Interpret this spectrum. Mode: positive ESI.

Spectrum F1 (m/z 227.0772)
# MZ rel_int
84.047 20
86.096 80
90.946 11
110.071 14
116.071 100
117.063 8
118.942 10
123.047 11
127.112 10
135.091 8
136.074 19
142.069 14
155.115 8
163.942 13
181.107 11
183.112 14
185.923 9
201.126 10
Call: Small ions: 135.091 C8H11N2+, 116.071 C5H10NO2+, 86.096 C5H12N+. Often a marker: 86.096 (leucine or isoleucine immonium); isomers are possible. Retention time: 121 s.

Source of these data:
Sample origin: Gardnerella vaginalis
Instrument: maXis
Medium: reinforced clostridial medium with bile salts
Strain: Gardnerella vaginalis JCP8522
Extract: methanol
Time: 72 h anaerobic incubation
Material: bacterial culture
Method: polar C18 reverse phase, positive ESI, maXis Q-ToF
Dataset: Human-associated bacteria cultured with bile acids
